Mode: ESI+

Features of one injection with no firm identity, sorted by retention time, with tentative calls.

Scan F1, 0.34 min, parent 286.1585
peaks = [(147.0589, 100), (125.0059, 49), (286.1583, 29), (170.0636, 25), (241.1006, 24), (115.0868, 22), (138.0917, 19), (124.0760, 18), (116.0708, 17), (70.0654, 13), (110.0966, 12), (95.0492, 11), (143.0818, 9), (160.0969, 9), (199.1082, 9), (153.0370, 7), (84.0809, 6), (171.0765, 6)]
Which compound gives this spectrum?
Likely formula C13H23N3O2S ([M+H]+, ion C13H24N3O2S+). A better scan would help confirm this. Estimated probability 0.91.
Ranked candidates for C13H23N3O2S [M+H]+: 0.07 CNC(C=O)NCCSCc1ccc(CN(C)C)o1; 0.06 CN(C)Cc1ccc(CSCCNC(=O)N(C)C)o1 (in silico); 0.87 something else
Peaks: 286.1583 C13H24N3O2S+ precursor; 241.1006 C11H17N2O2S+ (C2H7N lost); 170.0636 C8H12NOS+; 153.0370 C8H9OS+; 147.0589 C5H11N2OS+; 143.0818 C6H11N2O2+; 138.0917 C8H12NO+; 125.0059 C6H5OS+; 124.0760 C7H10NO+; 116.0708 C5H10NO2+; 115.0868 C5H11N2O+; 110.0966 C7H12N+; 95.0492 C6H7O+; 84.0809 C5H10N+; 70.0654 C4H8N+

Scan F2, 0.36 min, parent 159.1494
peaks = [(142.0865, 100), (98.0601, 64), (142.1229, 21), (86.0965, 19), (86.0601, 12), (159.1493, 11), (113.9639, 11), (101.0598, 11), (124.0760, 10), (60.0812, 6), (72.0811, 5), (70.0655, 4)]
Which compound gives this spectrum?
Likely formula C8H18N2O ([M+H]+, ion C8H19N2O+). Some main peaks are unassigned, so the spectrum may be mixed.

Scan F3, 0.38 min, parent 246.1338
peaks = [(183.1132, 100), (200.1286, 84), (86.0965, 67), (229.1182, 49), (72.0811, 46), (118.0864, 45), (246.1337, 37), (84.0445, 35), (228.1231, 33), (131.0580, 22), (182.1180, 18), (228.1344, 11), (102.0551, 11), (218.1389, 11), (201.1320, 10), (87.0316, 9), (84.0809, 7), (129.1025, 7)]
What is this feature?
Ion formula C11H20NO5+; adduct and structure open. Class: Carboxylic acids and derivatives. Estimated probability 0.95.
Peaks: 246.1337 C11H20NO5+ precursor; 228.1231 C11H18NO4+ (H2O lost); 218.1389 C10H20NO4+ (CO lost); 200.1286 C10H18NO3+ (CH2O2 lost); 182.1180 C10H16NO2+ (CH2O2 + H2O lost); 118.0864 C5H12NO2+; 102.0551 C4H8NO2+; 86.0965 C5H12N+; 84.0809 C5H10N+; 84.0445 C4H6NO+; 72.0811 C4H10N+

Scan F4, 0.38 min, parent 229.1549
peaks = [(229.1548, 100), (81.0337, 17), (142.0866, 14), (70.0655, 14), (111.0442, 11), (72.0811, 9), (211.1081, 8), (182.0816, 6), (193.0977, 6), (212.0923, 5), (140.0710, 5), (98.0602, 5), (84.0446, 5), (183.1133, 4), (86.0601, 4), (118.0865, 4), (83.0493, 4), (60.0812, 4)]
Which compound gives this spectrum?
Best ion formula, uncertain: C11H21N2O3+. Estimated probability 0.61.
Peaks: 229.1548 C11H21N2O3+ precursor; 183.1133 C9H15N2O2+ (C2H6O lost); 142.0866 C7H12NO2+ (C4H9NO lost); 140.0710 C7H10NO2+ (C4H11NO lost); 118.0865 C5H12NO2+; 111.0442 C6H7O2+; 98.0602 C5H8NO+; 86.0601 C4H8NO+; 84.0446 C4H6NO+; 83.0493 C5H7O+; 81.0337 C5H5O+; 72.0811 C4H10N+; 70.0655 C4H8N+; 60.0812 C3H10N+

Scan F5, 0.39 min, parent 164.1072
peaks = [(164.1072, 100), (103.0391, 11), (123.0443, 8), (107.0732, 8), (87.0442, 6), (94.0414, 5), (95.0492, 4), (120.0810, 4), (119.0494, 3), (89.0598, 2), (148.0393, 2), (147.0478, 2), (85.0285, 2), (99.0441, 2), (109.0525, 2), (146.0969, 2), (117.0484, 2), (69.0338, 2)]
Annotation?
Likely formula C10H13NO ([M+H]+, ion C10H14NO+).

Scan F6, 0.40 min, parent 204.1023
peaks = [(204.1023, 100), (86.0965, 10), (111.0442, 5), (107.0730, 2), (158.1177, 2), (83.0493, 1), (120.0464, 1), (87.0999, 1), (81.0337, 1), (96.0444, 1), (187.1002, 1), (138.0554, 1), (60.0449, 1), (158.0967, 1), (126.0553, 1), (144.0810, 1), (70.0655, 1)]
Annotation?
Best ion formula, uncertain: C12H14NO2+.

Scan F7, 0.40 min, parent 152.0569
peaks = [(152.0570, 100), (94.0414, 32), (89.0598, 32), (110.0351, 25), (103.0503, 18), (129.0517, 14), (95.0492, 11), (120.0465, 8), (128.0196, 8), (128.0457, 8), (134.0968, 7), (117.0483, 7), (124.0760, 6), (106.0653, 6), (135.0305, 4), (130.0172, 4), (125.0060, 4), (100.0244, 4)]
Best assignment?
Ion formula C5H6N5O+; adduct and structure open. A better scan would help confirm this.

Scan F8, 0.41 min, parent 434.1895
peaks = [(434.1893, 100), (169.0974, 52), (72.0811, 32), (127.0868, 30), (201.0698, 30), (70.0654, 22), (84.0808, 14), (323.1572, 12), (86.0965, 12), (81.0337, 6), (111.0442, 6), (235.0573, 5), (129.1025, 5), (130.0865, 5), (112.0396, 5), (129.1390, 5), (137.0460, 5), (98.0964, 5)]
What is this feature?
Likely formula C17H31N5O4S2 ([M+H]+, ion C17H32N5O4S2+). Estimated probability 0.83.
Peaks: 434.1893 C17H32N5O4S2+ precursor; 323.1572 C12H27N4O2S2+; 169.0974 C8H13N2O2+; 130.0865 C6H12NO2+; 129.1390 C7H17N2+; 129.1025 C6H13N2O+; 127.0868 C6H11N2O+; 112.0396 C5H6NO2+; 111.0442 C6H7O2+; 98.0964 C6H12N+; 86.0965 C5H12N+; 84.0808 C5H10N+; 81.0337 C5H5O+; 72.0811 C4H10N+; 70.0654 C4H8N+

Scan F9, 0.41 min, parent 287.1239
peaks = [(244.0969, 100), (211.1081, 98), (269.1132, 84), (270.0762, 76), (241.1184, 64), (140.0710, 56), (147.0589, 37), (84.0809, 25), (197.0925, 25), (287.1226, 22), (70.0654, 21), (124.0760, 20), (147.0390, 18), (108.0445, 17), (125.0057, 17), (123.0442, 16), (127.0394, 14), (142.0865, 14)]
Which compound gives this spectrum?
Likely formula C12H18N2O6 ([M+H]+, ion C12H19N2O6+). Class: Carboxylic acids and derivatives. Estimated probability 0.79.
Peaks: 287.1226 C12H19N2O6+ precursor; 269.1132 C12H17N2O5+ (H2O lost); 241.1184 C11H17N2O4+ (CH2O2 lost); 211.1081 C10H15N2O3+ (C2H4O3 lost); 197.0925 C9H13N2O3+ (C3H6O3 lost); 142.0865 C7H12NO2+; 140.0710 C7H10NO2+; 127.0394 C6H7O3+; 124.0760 C7H10NO+; 123.0442 C7H7O2+; 108.0445 C6H6NO+; 84.0809 C5H10N+; 70.0654 C4H8N+

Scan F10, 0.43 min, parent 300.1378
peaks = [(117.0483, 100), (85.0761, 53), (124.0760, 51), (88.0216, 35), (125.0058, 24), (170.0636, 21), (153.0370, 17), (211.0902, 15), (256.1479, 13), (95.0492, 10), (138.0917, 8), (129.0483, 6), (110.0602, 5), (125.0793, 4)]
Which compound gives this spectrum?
Likely formula C13H21N3O3S ([M+H]+, ion C13H22N3O3S+). Estimated probability 0.86.
Peaks: 256.1479 C12H22N3OS+ (CO2 lost); 211.0902 C10H15N2OS+ (C3H7NO2 lost); 170.0636 C8H12NOS+; 153.0370 C8H9OS+; 138.0917 C8H12NO+; 129.0483 C5H9N2S+; 125.0058 C6H5OS+; 124.0760 C7H10NO+; 117.0483 C4H9N2S+; 110.0602 C6H8NO+; 95.0492 C6H7O+; 88.0216 C3H6NS+; 85.0761 C4H9N2+

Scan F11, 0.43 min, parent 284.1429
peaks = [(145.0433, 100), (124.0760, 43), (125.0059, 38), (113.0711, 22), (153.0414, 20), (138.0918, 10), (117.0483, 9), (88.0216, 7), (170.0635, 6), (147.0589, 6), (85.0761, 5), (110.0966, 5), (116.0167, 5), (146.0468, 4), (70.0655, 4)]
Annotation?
Likely formula C13H21N3O2S ([M+H]+, ion C13H22N3O2S+). Estimated probability 0.77.
Peaks: 170.0635 C8H12NOS+; 147.0589 C5H11N2OS+; 145.0433 C5H9N2OS+; 138.0918 C8H12NO+; 125.0059 C6H5OS+; 124.0760 C7H10NO+; 117.0483 C4H9N2S+; 116.0167 C4H6NOS+; 113.0711 C5H9N2O+; 110.0966 C7H12N+; 88.0216 C3H6NS+; 85.0761 C4H9N2+; 70.0655 C4H8N+

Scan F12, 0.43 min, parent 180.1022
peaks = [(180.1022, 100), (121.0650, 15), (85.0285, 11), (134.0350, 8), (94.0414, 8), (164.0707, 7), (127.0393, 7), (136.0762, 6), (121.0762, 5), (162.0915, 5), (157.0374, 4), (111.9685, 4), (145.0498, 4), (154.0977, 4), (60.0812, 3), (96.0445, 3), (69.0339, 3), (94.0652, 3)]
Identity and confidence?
Precursor loses H2O to 162.0915. Small ions: 136.0762 C8H10NO+, 121.0762 C7H9N2+, 121.0650 C8H9O+, 96.0445 C5H6NO+, 94.0652 C6H8N+, 85.0285 C4H5O2+, 69.0339 C4H5O+, 60.0812 C3H10N+. Often a marker: 136.0762 (tyrosine immonium), 85.0285 (the acylcarnitine marker); isomers are possible.

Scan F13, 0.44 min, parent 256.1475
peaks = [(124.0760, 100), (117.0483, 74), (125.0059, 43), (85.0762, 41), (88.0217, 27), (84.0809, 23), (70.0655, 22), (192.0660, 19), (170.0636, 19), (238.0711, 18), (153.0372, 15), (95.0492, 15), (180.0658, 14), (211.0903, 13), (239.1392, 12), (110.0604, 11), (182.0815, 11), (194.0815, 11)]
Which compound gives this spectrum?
Likely formula C12H21N3OS ([M+H]+, ion C12H22N3OS+). Estimated probability 0.87.
Peaks: 211.0903 C10H15N2OS+ (C2H7N lost); 170.0636 C8H12NOS+ (C4H10N2 lost); 153.0372 C8H9OS+; 125.0059 C6H5OS+; 124.0760 C7H10NO+; 117.0483 C4H9N2S+; 110.0604 C6H8NO+; 95.0492 C6H7O+; 88.0217 C3H6NS+; 85.0762 C4H9N2+; 84.0809 C5H10N+; 70.0655 C4H8N+

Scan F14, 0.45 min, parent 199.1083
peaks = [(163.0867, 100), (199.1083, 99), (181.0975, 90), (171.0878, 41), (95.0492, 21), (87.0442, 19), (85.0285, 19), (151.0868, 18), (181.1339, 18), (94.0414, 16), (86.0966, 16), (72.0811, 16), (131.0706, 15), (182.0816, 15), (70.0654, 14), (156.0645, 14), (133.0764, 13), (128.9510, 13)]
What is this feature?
Likely formula C9H14N2O3 ([M+H]+, ion C9H15N2O3+). Estimated probability 0.87.
Ranked candidates for C9H14N2O3 [M+H]+: 0.08 2-Methyl-3-(2',3',4'-trihydroxybutyl)pyrazine, Cc1nccnc1CC(O)C(O)CO; 0.04 4-(6-methylpyrazin-2-yl)butane-1,2,3-triol, Cc1cncc(CC(O)C(O)CO)n1; 0.88 something else
Peaks: 199.1083 C9H15N2O3+ precursor; 182.0816 C9H12NO3+ (NH3 lost); 181.0975 C9H13N2O2+ (H2O lost); 163.0867 C9H11N2O+ (2 H2O lost); 151.0868 C8H11N2O+ (CH4O2 lost); 133.0764 C8H9N2+ (CH6O3 lost); 131.0706 C6H11O3+ (C3H4N2 lost); 95.0492 C6H7O+; 94.0414 C6H6O+•; 87.0442 C4H7O2+; 86.0966 C5H12N+; 85.0285 C4H5O2+; 72.0811 C4H10N+; 70.0654 C4H8N+

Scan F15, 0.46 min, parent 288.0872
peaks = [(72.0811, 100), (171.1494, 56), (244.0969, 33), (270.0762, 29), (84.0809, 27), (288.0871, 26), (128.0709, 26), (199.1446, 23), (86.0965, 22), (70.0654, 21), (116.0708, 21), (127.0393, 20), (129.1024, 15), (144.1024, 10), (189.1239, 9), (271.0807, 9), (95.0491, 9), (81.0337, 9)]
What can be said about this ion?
Best ion formula, uncertain: C15H14NO5+. A better scan would help confirm this.

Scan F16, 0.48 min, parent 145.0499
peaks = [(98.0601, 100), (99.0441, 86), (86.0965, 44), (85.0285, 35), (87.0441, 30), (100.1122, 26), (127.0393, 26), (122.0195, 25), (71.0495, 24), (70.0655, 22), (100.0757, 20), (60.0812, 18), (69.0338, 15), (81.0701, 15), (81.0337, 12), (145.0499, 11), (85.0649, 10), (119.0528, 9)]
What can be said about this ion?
Precursor loses H2O to 127.0393, CH2O2 to 99.0441, C2H4O2 to 85.0285, C2H2O3 to 71.0495. Small ions: 127.0393 C6H7O3+, 99.0441 C5H7O2+, 87.0441 C4H7O2+, 85.0649 C5H9O+, 85.0285 C4H5O2+, 81.0337 C5H5O+, 71.0495 C4H7O+, 69.0338 C4H5O+. Often a marker: 85.0285 (the acylcarnitine marker); isomers are possible.

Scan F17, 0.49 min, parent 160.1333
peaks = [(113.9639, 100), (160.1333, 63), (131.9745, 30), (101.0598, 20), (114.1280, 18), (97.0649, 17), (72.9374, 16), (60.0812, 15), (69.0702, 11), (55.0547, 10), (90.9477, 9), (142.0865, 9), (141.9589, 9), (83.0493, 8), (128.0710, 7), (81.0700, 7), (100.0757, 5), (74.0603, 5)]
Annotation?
Best ion formula, uncertain: C8H18NO2+.

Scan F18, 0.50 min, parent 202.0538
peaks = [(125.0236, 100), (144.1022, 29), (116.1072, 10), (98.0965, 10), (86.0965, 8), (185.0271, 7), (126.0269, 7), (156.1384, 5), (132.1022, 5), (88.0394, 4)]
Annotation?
Small ions: 125.0236 C6H5O3+, 98.0965 C6H12N+. Candidate ion formulas, none certain: C8H12NO3S+ 0.32.

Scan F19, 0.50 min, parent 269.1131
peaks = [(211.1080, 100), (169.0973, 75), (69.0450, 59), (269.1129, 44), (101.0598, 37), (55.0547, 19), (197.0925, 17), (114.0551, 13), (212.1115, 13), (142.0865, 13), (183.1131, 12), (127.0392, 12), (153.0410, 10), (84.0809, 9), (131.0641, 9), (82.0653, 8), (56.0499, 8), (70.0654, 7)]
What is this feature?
Likely Ser-Tyr, NC(CO)C(=O)NC(Cc1ccc(O)cc1)C(=O)O or a close isomer (C12H16N2O5, [M+H]+). Class: Carboxylic acids and derivatives. A better scan would help confirm this. Estimated probability 0.73.
Ranked candidates for C12H16N2O5 [M+H]+: 0.27 Ser-Tyr, NC(CO)C(=O)NC(Cc1ccc(O)cc1)C(=O)O; 0.73 something else
Peaks: 269.1129 C12H17N2O5+ precursor; 211.1080 C10H15N2O3+ (C2H2O2 lost); 197.0925 C9H13N2O3+ (C3H4O2 lost); 183.1131 C9H15N2O2+ (C3H2O3 lost); 169.0973 C8H13N2O2+; 142.0865 C7H12NO2+; 127.0392 C6H7O3+; 114.0551 C5H8NO2+; 101.0598 C5H9O2+; 84.0809 C5H10N+; 82.0653 C5H8N+; 70.0654 C4H8N+; 69.0450 C3H5N2+; 56.0499 C3H6N+; 55.0547 C4H7+

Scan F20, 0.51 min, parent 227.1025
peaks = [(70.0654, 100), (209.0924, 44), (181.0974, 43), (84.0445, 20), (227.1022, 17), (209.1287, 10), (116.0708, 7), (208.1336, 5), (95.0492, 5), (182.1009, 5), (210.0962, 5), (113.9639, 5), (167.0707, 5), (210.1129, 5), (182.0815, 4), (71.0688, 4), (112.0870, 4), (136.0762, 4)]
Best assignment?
Likely Cyclo(Pro-Glu), O=C(O)CCC1NC(=O)C2CCCN2C1=O or a close isomer (C10H14N2O4, [M+H]+). Class: Carboxylic acids and derivatives. Estimated probability 0.73.
Ranked candidates for C10H14N2O4 [M+H]+: 0.73 Cyclo(Pro-Glu), O=C(O)CCC1NC(=O)C2CCCN2C1=O; 0.27 something else
Peaks: 227.1022 C10H15N2O4+ precursor; 209.0924 C10H13N2O3+ (H2O lost); 182.0815 C9H12NO3+ (CH3NO lost); 181.0974 C9H13N2O2+ (CH2O2 lost); 167.0707 C9H11O3+ (CH4N2O lost); 136.0762 C8H10NO+ (C2H5NO3 lost); 116.0708 C5H10NO2+; 95.0492 C6H7O+; 84.0445 C4H6NO+; 70.0654 C4H8N+

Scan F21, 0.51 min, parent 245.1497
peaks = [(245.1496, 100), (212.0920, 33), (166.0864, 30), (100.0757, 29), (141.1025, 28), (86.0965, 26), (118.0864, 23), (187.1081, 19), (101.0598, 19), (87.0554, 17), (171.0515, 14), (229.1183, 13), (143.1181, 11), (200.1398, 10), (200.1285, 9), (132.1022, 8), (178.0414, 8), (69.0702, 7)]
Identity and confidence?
Ion formula C11H21N2O4+; adduct and structure open. Class: Carboxylic acids and derivatives. Estimated probability 0.99.
Peaks: 245.1496 C11H21N2O4+ precursor; 229.1183 C10H17N2O4+ (CH4 lost); 200.1285 C10H18NO3+ (CH3NO lost); 187.1081 C8H15N2O3+ (C3H6O lost); 166.0864 C9H12NO2+ (C2H9NO2 lost); 143.1181 C7H15N2O+; 141.1025 C7H13N2O+; 132.1022 C6H14NO2+; 118.0864 C5H12NO2+; 101.0598 C5H9O2+; 100.0757 C5H10NO+; 87.0554 C3H7N2O+; 86.0965 C5H12N+; 69.0702 C5H9+

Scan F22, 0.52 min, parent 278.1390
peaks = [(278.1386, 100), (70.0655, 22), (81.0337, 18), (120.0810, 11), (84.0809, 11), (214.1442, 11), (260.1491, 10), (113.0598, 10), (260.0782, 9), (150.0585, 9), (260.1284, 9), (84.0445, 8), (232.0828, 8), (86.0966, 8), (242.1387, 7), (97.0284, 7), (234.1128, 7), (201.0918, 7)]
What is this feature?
Likely formula C15H19NO4 ([M+H]+, ion C15H20NO4+). Class: Carboxylic acids and derivatives. A better scan would help confirm this. Estimated probability 0.85.
Peaks: 278.1386 C15H20NO4+ precursor; 260.1284 C15H18NO3+ (H2O lost); 234.1128 C13H16NO3+ (C2H4O lost); 201.0918 C13H13O2+ (C2H7NO2 lost); 120.0810 C8H10N+; 113.0598 C6H9O2+; 97.0284 C5H5O2+; 86.0966 C5H12N+; 84.0809 C5H10N+; 84.0445 C4H6NO+; 81.0337 C5H5O+; 70.0655 C4H8N+

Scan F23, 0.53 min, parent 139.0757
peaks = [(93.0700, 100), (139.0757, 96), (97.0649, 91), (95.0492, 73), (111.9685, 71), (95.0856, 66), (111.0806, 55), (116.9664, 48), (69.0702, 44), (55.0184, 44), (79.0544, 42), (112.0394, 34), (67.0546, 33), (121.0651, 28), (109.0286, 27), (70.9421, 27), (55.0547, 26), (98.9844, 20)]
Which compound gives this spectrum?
Precursor loses CO to 111.0806, C2H2O to 97.0649, CO2 to 95.0856, CH2O2 to 93.0700. Small ions: 121.0651 C8H9O+, 111.0806 C7H11O+, 109.0286 C6H5O2+, 97.0649 C6H9O+, 95.0856 C7H11+, 95.0492 C6H7O+, 93.0700 C7H9+, 79.0544 C6H7+, 69.0702 C5H9+, 67.0546 C5H7+, 55.0547 C4H7+, 55.0184 C3H3O+.

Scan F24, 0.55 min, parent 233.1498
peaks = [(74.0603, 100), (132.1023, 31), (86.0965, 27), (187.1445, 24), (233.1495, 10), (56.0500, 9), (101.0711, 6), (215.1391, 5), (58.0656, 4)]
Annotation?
Likely formula C10H20N2O4 ([M+H]+, ion C10H21N2O4+). Class: Carboxylic acids and derivatives. Estimated probability 0.98.
Ranked candidates for C10H20N2O4 [M+H]+: 0.30 Threonylleucine, CC(C)CC(NC(=O)C(N)C(C)O)C(=O)O; 0.10 Thr-Ile, CCC(C)C(NC(=O)C(N)C(C)O)C(=O)O; 0.60 something else
Peaks: 233.1495 C10H21N2O4+ precursor; 215.1391 C10H19N2O3+ (H2O lost); 187.1445 C9H19N2O2+ (CH2O2 lost); 132.1023 C6H14NO2+; 101.0711 C4H9N2O+; 86.0965 C5H12N+; 74.0603 C3H8NO+; 58.0656 C3H8N+; 56.0500 C3H6N+

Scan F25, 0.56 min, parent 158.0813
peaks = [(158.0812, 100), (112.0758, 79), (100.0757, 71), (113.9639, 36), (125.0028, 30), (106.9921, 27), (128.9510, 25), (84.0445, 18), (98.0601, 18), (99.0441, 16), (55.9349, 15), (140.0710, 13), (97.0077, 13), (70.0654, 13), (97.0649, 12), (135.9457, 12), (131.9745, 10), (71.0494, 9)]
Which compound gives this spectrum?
Likely formula C7H11NO3 ([M+H]+, ion C7H12NO3+). Estimated probability 0.78.
Ranked candidates for C7H11NO3 [M+H]+: 0.14 N-acetylproline, CC(=O)N1CCCC1C(=O)O; 0.86 something else
Peaks: 158.0812 C7H12NO3+ precursor; 140.0710 C7H10NO2+ (H2O lost); 112.0758 C6H10NO+ (CH2O2 lost); 100.0757 C5H10NO+ (C2H2O2 lost); 99.0441 C5H7O2+ (C2H5NO lost); 98.0601 C5H8NO+ (C2H4O2 lost); 97.0649 C6H9O+ (CH3NO2 lost); 84.0445 C4H6NO+ (C3H6O2 lost); 71.0494 C4H7O+ (C3H5NO2 lost); 70.0654 C4H8N+ (C3H4O3 lost)
